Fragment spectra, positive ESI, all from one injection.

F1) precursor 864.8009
top, over 50%: m/z 265.252 [C18H33O+]
high, 15 to 50%: m/z 57.070 [C4H9+] 59.049 [C3H7O+] 69.070 [C5H9+] 71.086 [C5H11+] 81.070 [C6H9+] 83.086 [C6H11+] 95.085 [C7H11+] 97.101 [C7H13+] 109.101 [C8H13+] 121.101 [C9H13+] 135.117 [C10H15+] 149.132 [C11H17+] 247.242 [C18H31+] 283.262 [C18H35O2+]
mid, 4 to 15%: m/z 55.055 [C4H7+] 67.055 [C5H7+] 85.101 [C6H13+] 93.070 [C7H9+] 97.065 [C6H9O+] 107.086 [C8H11+] 111.080 [C7H11O+] 111.117 [C8H15+] 123.116 [C9H15+] 125.096 [C8H13O+] 139.111 [C9H15O+] 153.127 [C10H17O+] 163.148 [C12H19+] 167.143 [C11H19O+] 177.164 [C13H21+] 181.158 [C12H21O+] 209.189 [C14H25O+] 213.185 [C13H25O2+] 529.496
low, up to 4%: m/z 117.091 185.153
Best ion formula, uncertain: C54H106NO6+. RT 4.5 min.

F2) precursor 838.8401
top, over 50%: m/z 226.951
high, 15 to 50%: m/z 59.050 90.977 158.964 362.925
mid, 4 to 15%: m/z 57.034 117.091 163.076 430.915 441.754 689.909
Fragments with one fitting formula: 117.091 C6H13O2+, 59.050 C3H7O+. No formula scored well. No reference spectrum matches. RT 5.5 min.

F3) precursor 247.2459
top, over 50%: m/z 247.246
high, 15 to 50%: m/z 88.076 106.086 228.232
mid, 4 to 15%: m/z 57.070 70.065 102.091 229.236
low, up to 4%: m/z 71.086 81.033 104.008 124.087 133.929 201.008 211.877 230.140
No formula scored well. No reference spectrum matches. RT 2.3 min.

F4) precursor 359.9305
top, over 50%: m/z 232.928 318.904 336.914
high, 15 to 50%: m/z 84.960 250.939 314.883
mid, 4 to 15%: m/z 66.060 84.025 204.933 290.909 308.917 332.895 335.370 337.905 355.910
Likely inorganic or metal-containing ion. Estimated probability 0.80. RT 7.1 min.

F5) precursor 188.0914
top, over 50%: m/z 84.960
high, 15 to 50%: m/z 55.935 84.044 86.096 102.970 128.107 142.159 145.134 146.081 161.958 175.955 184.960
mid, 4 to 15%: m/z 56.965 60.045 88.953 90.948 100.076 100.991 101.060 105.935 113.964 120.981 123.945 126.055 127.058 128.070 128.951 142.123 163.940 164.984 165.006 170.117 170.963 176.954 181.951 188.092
Best ion formula, uncertain: C8H14NO4+. The call may need more than this one scan. Some main peaks are unassigned, so the spectrum may be mixed. RT 7.7 min.

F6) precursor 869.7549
top, over 50%: m/z 59.050 [C3H7O+]
high, 15 to 50%: m/z 587.499 [C36H68NaO4+]
mid, 4 to 15%: m/z 57.034 [C3H5O+] 87.044 [C4H7O2+] 117.091 [C6H13O2+] 137.906 175.134 [C9H19O3+] 219.891 329.066 379.283 457.942
Best ion formula, uncertain: C54H102NaO6+. RT 4.4 min.

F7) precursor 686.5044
top, over 50%: m/z 255.231 [C16H31O2+]
high, 15 to 50%: m/z 59.050 [C3H7O+]
mid, 4 to 15%: m/z 54.042 82.112 89.060 [C4H9O2+] 117.091 [C6H13O2+] 133.086 [C6H13O3+] 225.997 256.234 280.125 353.259 364.187 515.845 680.117
Tentatively CCCCCCCCCCCCCC(=O)OCCOCCOCCOCCOCCOCCOCCOCCOCCOCCO or a related isomer (C34H68O12, [M+NH4]+). A better scan would help confirm this. Estimated probability 0.56. RT 2.7 min.
Candidates for C34H68O12 [M+NH4]+, with the chance of each: CCCCCCCCCCCCCC(=O)OCCOCCOCCOCCOCCOCCOCCOCCOCCOCCO 0.56; something else 0.44

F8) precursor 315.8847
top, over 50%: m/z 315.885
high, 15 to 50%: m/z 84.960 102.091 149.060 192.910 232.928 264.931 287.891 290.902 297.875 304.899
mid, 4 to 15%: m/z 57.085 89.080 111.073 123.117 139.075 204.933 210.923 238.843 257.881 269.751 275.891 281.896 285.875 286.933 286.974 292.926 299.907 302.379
Likely inorganic or metal-containing ion. Estimated probability 0.80. RT 9.1 min.

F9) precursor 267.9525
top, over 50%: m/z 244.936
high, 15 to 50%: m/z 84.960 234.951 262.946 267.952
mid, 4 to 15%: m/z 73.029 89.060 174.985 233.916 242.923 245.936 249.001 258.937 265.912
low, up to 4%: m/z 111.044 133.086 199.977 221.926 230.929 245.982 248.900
Likely inorganic or metal-containing ion. Estimated probability 0.80. RT 8.8 min.

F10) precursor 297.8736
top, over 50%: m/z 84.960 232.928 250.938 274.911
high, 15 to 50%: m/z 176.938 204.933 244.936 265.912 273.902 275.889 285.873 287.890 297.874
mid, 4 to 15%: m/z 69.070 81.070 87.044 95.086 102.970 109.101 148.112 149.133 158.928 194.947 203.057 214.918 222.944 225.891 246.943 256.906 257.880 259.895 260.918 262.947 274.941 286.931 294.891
Likely inorganic or metal-containing ion. Estimated probability 0.80. RT 7.0 min.

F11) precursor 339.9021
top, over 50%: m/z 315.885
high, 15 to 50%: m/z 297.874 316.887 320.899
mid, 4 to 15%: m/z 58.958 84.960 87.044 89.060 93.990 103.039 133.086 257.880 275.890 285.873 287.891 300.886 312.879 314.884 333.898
Likely inorganic or metal-containing ion. Estimated probability 0.65. RT 0.9 min.

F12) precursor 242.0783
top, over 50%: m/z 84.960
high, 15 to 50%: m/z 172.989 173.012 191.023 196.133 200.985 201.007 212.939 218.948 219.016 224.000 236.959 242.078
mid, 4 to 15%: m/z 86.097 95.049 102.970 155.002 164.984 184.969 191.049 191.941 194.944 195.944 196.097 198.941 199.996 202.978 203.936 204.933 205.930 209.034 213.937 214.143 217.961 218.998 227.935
Fragments with one fitting formula: 95.049 C6H7O+, 86.097 C5H12N+. No formula scored well. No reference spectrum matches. RT 7.4 min.

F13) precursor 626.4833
top, over 50%: m/z 283.262 [C18H35O2+]
mid, 4 to 15%: m/z 89.060 [C4H9O2+] 133.086 [C6H13O3+] 284.266
Likely CCCCCCCCCCCCCCCC(=O)OCCOCCOCCOCCOCCOCCOCCOCCO or a close isomer (C32H64O10, [M+NH4]+). Estimated probability 0.79. RT 2.8 min.
Candidates for C32H64O10 [M+NH4]+, with the chance of each: CCCCCCCCCCCCCCCC(=O)OCCOCCOCCOCCOCCOCCOCCOCCO 0.79; something else 0.21

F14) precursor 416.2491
top, over 50%: m/z 73.029 [C3H5O2+] 89.060 [C4H9O2+] 133.086 [C6H13O3+]
mid, 4 to 15%: m/z 93.893 153.081 155.190 341.988 371.229 [C16H35O9+ (loss of CH3NO)]
C17H38NO10+; most likely C17H34O10 as [M+NH4]+. No structure assigned. Estimated probability 0.89. RT 3.2 min.
Candidates for C17H34O10 [M+NH4]+, with the chance of each: O=COCCOCCOCCOCCOCCOCCOCCOCCO (in silico) 0.21; something else 0.79

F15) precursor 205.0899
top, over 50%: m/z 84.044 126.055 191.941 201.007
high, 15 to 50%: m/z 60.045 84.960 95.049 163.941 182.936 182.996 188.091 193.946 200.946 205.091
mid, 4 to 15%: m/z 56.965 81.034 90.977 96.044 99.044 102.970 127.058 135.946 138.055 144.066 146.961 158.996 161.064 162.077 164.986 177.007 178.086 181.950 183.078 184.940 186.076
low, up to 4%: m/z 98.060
Ion formula C8H14NO5+; adduct and structure open. The selected precursor is its M+1 isotope peak. RT 8.7 min.

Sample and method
MS platform: Q Exactive
Study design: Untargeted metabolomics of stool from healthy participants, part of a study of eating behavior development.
Run type: blank
Method: C18 RP-UHPLC, Q Exactive, positive mode
Title: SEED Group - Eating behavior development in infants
Tags: Metabolomics
MassIVE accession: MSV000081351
